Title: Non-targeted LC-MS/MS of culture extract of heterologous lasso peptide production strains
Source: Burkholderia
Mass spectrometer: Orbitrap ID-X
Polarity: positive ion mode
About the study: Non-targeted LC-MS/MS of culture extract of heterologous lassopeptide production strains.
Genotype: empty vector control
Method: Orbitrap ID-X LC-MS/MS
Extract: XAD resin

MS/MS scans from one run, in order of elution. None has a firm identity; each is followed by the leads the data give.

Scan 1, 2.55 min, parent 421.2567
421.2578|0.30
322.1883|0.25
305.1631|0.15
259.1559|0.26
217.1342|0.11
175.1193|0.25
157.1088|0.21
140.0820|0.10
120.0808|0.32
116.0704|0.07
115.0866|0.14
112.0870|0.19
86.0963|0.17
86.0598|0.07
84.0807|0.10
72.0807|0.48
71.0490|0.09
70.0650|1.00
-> [M+H]+ of C20H32N6O4; probably Arg-Phe-Val, CC(C)C(NC(=O)C(Cc1ccccc1)NC(=O)C(N)CCCN=C(N)N)C(=O)O or a near isomer. Likely class: Polypeptides.
Chance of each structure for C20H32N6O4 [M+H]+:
Arg-Phe-Val, CC(C)C(NC(=O)C(Cc1ccccc1)NC(=O)C(N)CCCN=C(N)N)C(=O)O 77%
none of these 23%

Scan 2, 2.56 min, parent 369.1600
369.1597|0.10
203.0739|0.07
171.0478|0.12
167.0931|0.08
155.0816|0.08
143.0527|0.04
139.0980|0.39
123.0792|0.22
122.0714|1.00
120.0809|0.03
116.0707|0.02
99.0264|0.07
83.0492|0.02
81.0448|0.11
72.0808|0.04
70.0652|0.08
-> Formula candidates: C16H25N4O4S+ (score 0.41, explains 100%). Low-mass fragments fit 167.0931 C7H11N4O+, 155.0816 C7H11N2O2+, 139.0980 C6H11N4+, 122.0714 C6H8N3+, 81.0448 C4H5N2+, 70.0652 C4H8N+.

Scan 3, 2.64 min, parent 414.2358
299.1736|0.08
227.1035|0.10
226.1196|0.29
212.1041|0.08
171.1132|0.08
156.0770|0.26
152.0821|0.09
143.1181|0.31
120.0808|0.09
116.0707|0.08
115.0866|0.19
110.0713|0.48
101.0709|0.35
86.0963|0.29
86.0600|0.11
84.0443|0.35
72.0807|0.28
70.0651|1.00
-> Assigned ions: 110.0713 C5H8N3+, 84.0443 C4H6NO+, 70.0651 C4H8N+. Tentative composition C18H32N5O6+.
Chance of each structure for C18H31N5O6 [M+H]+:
CCC(C)C(NC(=O)CNC(=O)C(CCC(N)=O)NC(=O)C1CCCN1)C(=O)O (in silico) 10%
none of these 90%

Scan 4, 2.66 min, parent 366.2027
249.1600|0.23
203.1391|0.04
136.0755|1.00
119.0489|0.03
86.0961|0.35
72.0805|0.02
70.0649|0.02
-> Main product ions: 136.0755 C8H10NO+, 86.0961 C5H12N+. Tentatively Tyr-Leu-Ala, CC(C)CC(NC(=O)C(N)Cc1ccc(O)cc1)C(=O)NC(C)C(=O)O or a related isomer (C18H27N3O5, [M+H]+).
Chance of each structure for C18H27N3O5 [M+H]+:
Tyr-Leu-Ala, CC(C)CC(NC(=O)C(N)Cc1ccc(O)cc1)C(=O)NC(C)C(=O)O 8%
Tyr-Ile-Ala, CCC(C)C(NC(=O)C(N)Cc1ccc(O)cc1)C(=O)NC(C)C(=O)O 3%
none of these 89%

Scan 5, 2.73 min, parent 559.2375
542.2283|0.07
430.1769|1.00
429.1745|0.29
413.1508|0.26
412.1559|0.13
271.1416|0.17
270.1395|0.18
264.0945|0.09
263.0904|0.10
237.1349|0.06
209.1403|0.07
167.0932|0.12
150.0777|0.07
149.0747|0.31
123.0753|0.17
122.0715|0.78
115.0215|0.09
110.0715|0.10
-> Ion C23H39N6O6S2+, likely [M+H]+ of C23H38N6O6S2; structure open. A better scan would help confirm this.

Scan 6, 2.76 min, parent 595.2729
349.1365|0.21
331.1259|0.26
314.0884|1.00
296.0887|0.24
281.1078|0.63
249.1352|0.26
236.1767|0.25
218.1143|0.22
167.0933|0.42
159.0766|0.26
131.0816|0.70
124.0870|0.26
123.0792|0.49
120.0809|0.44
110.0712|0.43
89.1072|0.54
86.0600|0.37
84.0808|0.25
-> Low-mass fragments fit 159.0766 C6H11N2O3+, 131.0816 C5H11N2O2+, 124.0870 C6H10N3+, 120.0809 C8H10N+, 110.0712 C5H8N3+, 89.1072 C4H13N2+, 86.0600 C4H8NO+, 84.0808 C5H10N+.

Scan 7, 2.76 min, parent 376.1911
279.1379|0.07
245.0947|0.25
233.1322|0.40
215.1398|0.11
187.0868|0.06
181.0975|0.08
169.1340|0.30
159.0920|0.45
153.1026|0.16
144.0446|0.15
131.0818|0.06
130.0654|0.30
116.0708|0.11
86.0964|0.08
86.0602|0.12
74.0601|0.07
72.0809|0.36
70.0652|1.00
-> Fragments: 233.1322 C10H21N2O2S+, 169.1340 C9H17N2O+, 159.0920 C10H11N2+, 130.0654 C9H8N+, 72.0809 C4H10N+, 70.0652 C4H8N+. Tentative composition C16H30N3O5S+.

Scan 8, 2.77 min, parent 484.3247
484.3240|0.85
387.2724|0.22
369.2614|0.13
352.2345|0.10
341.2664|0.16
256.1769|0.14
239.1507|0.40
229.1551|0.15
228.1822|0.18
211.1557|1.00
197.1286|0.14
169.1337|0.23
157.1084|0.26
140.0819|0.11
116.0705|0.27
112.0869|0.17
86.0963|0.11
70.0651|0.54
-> Formula candidates: C22H42N7O5+ (score 0.24, explains 100%). Low-mass fragments fit 169.1337 C9H17N2O+, 157.1084 C6H13N4O+, 140.0819 C6H10N3O+, 116.0705 C5H10NO2+, 112.0869 C5H10N3+, 86.0963 C5H12N+, 70.0651 C4H8N+.

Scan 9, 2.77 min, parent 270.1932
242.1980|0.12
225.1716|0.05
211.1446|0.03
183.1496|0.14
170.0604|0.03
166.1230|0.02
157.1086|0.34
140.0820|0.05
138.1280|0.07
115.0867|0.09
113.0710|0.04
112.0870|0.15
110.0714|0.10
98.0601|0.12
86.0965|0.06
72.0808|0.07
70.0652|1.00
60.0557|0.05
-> Assigned ions: 157.1086 C6H13N4O+, 112.0870 C5H10N3+, 70.0652 C4H8N+. Tentatively cyclo(L-Leu-Arg), CC(C)CC1NC(=O)C(CCCNC(=N)N)NC1=O or a related isomer (C12H23N5O2, [M+H]+). Likely class: Carboxylic acids and derivatives.
Chance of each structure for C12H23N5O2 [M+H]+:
cyclo(L-Leu-Arg), CC(C)CC1NC(=O)C(CCCNC(=N)N)NC1=O 43%
CCC(C)C1NC(=O)C(CCCNC(=N)N)NC1=O (in silico) 5%
none of these 52%

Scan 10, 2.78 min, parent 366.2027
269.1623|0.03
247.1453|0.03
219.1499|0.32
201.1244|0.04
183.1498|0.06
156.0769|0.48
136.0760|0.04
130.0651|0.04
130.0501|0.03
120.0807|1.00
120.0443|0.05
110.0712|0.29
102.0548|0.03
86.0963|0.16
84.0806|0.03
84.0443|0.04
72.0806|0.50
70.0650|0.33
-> Tentatively Phe-Leu-Ser, CC(C)CC(NC(=O)C(N)Cc1ccccc1)C(=O)NC(CO)C(=O)O or a related isomer (C18H27N3O5, [M+H]+). Likely class: Polypeptides. A better scan would help confirm this.
Chance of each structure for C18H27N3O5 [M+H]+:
Phe-Ile-Ser, CCC(C)C(NC(=O)C(N)Cc1ccccc1)C(=O)NC(CO)C(=O)O 14%
Phe-Leu-Ser, CC(C)CC(NC(=O)C(N)Cc1ccccc1)C(=O)NC(CO)C(=O)O 13%
none of these 73%

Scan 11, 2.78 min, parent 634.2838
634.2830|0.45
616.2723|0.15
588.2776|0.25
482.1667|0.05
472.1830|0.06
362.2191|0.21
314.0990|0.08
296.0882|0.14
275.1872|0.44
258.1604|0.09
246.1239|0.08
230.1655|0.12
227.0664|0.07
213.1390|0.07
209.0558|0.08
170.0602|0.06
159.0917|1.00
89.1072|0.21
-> Fragments: 275.1872 C15H23N4O+, 159.0917 C10H11N2+. Ion C28H40N7O10+, likely [M+H]+ of C28H39N7O10; structure open.

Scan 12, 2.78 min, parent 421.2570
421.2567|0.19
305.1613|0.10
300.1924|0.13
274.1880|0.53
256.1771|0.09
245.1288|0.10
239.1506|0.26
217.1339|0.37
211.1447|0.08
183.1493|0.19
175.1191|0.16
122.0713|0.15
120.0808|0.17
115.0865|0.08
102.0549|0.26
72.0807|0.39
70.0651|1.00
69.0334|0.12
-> Fragments: 274.1880 C11H24N5O3+, 70.0651 C4H8N+. Ion C20H33N6O4+, likely [M+H]+ of C20H32N6O4; structure open.
Chance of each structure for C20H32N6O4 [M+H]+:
Val-Arg-Phe, CC(C)C(N)C(=O)NC(CCCN=C(N)N)C(=O)NC(Cc1ccccc1)C(=O)O 48%
none of these 52%

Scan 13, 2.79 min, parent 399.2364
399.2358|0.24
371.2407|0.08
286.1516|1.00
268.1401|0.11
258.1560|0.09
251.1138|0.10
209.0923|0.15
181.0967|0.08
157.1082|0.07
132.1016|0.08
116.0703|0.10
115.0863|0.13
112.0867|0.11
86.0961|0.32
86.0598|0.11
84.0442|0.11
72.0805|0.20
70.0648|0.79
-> Reads as magnesium adduct ion (MgC18H35N2O6+).

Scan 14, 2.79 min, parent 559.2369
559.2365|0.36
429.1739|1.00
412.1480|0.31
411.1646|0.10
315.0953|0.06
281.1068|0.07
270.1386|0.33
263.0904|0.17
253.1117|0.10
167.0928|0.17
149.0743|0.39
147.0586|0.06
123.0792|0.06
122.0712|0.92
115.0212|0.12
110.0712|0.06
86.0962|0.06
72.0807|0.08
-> Assigned ions: 429.1739 C17H29N6O3S2+, 412.1480 C17H26N5O3S2+, 270.1386 C11H20N5OS+, 167.0928 C7H11N4O+, 149.0743 C5H13N2OS+, 122.0712 C6H8N3+. Ion C23H39N6O6S2+, likely [M+H]+ of C23H38N6O6S2; structure open.
Chance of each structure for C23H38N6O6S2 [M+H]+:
CC(=C(CCO)SSCCNC(=O)CCNC(=O)C(O)C(C)(C)CO)N(C=O)Cc1cnc(C)nc1N (in silico) 10%
none of these 90%

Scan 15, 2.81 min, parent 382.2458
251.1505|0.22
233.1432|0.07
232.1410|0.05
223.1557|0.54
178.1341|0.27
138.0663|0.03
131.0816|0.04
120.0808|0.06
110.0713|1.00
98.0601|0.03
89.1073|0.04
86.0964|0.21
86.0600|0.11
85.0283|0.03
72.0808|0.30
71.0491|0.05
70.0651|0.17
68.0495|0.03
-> Fragments: 223.1557 C11H19N4O+, 110.0713 C5H8N3+. Tentatively CCC(C)C(NC(=O)C(NC(=O)C(N)Cc1cnc[nH]1)C(C)CC)C(=O)O or a related isomer (C18H31N5O4, [M+H]+). Likely class: Polypeptides.
Chance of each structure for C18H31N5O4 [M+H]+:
CC(C)CC(NC(=O)C(CC(C)C)NC(=O)C(N)Cc1cnc[nH]1)C(=O)O 16%
CCC(C)C(NC(=O)C(CC(C)C)NC(=O)C(N)Cc1cnc[nH]1)C(=O)O 8%
CCC(C)C(NC(=O)C(NC(=O)C(N)Cc1cnc[nH]1)C(C)CC)C(=O)O 8%
CCC(C)C(NC(=O)C(N)Cc1cnc[nH]1)C(=O)NC(CC(C)C)C(=O)O 6%
none of these 62%

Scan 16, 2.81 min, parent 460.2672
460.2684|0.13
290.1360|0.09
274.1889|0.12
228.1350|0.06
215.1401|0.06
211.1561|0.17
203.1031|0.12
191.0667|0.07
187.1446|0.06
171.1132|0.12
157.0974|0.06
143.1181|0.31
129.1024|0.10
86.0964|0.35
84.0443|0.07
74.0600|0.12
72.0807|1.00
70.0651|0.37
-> Low-mass fragments fit 171.1132 C8H15N2O2+, 143.1181 C7H15N2O+, 129.1024 C6H13N2O+, 86.0964 C5H12N+, 84.0443 C4H6NO+, 74.0600 C3H8NO+, 72.0807 C4H10N+, 70.0651 C4H8N+.

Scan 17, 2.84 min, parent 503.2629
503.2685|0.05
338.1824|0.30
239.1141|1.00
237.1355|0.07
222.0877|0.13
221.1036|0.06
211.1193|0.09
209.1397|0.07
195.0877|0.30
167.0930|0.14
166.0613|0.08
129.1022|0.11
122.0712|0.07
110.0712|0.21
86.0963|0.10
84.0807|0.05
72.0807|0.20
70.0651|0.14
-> Assigned ions: 338.1824 C15H24N5O4+, 239.1141 C10H15N4O3+, 195.0877 C8H11N4O2+, 167.0930 C7H11N4O+, 110.0712 C5H8N3+, 72.0807 C4H10N+. Ion C24H35N6O6+, likely [M+H]+ of C24H34N6O6; structure open.
Chance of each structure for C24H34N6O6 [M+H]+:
CC(C)C(NC(=O)C(Cc1cnc[nH]1)NC(=O)C(N)C(C)O)C(=O)NC(Cc1ccccc1)C(=O)O (in silico) 5%
CC(C)C(NC(=O)C(NC(=O)C(N)Cc1cnc[nH]1)C(C)O)C(=O)NC(Cc1ccccc1)C(=O)O (in silico) 5%
none of these 90%

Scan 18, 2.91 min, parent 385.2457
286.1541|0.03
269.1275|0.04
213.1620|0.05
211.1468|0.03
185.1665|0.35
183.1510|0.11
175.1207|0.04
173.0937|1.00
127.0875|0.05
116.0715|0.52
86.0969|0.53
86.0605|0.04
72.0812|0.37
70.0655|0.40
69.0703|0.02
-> Fragment formulas: 116.0715 C5H10NO2+, 86.0969 C5H12N+, 72.0812 C4H10N+, 70.0655 C4H8N+. Ion C18H33N4O5+, likely [M+H]+ of C18H32N4O5; structure open.
Chance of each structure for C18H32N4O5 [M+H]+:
CC(C)CC(NC(=O)C(N)C(C)C)C(=O)N1CCCC1C(=O)NCC(=O)O 11%
CCC(C)C(NC(=O)C(N)C(C)C)C(=O)N1CCCC1C(=O)NCC(=O)O (in silico) 4%
none of these 85%

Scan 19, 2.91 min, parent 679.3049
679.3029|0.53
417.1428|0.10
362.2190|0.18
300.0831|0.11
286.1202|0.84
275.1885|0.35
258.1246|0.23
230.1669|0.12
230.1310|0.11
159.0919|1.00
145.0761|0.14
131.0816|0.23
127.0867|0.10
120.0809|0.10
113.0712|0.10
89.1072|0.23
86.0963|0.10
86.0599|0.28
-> Tentative composition C29H43N8O11+. The call may need more than this one scan.

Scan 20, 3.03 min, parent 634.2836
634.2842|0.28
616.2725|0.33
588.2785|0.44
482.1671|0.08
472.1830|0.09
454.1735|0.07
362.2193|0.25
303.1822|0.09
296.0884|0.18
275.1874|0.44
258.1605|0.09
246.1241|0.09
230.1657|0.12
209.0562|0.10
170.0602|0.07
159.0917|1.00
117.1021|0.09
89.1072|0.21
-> Fragments: 275.1874 C15H23N4O+, 159.0917 C10H11N2+. Ion C28H40N7O10+, likely [M+H]+ of C28H39N7O10; structure open.

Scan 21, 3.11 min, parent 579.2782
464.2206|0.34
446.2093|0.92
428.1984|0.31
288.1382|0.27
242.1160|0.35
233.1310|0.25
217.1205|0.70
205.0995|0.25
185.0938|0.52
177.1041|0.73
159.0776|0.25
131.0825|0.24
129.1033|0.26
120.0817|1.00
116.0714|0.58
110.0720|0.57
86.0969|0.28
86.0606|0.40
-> Low-mass fragments fit 86.0969 C5H12N+, 86.0606 C4H8NO+.

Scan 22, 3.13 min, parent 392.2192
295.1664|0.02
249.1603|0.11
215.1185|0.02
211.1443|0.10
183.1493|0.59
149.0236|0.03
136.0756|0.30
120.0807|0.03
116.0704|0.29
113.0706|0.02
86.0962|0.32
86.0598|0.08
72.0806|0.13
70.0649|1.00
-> Fragments: 183.1493 C10H19N2O+, 136.0756 C8H10NO+, 116.0704 C5H10NO2+, 86.0962 C5H12N+, 72.0806 C4H10N+, 70.0649 C4H8N+. Tentatively Pro-Leu-Tyr, CC(C)CC(NC(=O)C1CCCN1)C(=O)NC(Cc1ccc(O)cc1)C(=O)O or a related isomer (C20H29N3O5, [M+H]+).
Chance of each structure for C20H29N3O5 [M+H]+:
Pro-Ile-Tyr, CCC(C)C(NC(=O)C1CCCN1)C(=O)NC(Cc1ccc(O)cc1)C(=O)O 25%
Pro-Leu-Tyr, CC(C)CC(NC(=O)C1CCCN1)C(=O)NC(Cc1ccc(O)cc1)C(=O)O 6%
none of these 69%

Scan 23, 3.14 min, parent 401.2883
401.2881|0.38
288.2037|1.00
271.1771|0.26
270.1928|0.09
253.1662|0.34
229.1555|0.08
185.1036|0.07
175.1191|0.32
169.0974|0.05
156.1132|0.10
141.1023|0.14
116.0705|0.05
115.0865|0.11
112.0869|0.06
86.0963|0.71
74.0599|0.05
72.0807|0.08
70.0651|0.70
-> Fragment formulas: 288.2037 C12H26N5O3+, 253.1662 C12H21N4O2+, 86.0963 C5H12N+, 70.0651 C4H8N+. Tentatively Ile-Arg-Leu, CCC(C)C(N)C(=O)NC(CCCN=C(N)N)C(=O)NC(CC(C)C)C(=O)O or a related isomer (C18H36N6O4, [M+H]+). Likely class: Polypeptides.

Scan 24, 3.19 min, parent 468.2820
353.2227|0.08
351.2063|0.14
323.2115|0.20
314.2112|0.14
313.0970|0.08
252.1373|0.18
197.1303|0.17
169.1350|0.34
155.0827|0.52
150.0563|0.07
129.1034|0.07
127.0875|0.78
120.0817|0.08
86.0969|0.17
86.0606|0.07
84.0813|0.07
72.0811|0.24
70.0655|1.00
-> Ion C22H38N5O6+, likely [M+H]+ of C22H37N5O6; structure open. A better scan would help confirm this.

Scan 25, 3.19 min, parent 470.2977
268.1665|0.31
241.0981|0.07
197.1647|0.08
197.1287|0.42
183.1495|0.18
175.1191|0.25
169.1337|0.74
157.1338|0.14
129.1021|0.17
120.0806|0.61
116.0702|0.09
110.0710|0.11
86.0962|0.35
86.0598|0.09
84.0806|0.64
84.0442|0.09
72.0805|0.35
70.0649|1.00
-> Fragments: 197.1287 C10H17N2O2+, 169.1337 C9H17N2O+, 120.0806 C8H10N+, 86.0962 C5H12N+, 84.0806 C5H10N+, 70.0649 C4H8N+. Tentative composition C22H40N5O6+.
Chance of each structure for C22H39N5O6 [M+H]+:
CC(C)C(NC(=O)C(NC(=O)CNC(=O)C(NC(=O)C1CCCN1)C(C)C)C(C)C)C(=O)O 10%
none of these 90%
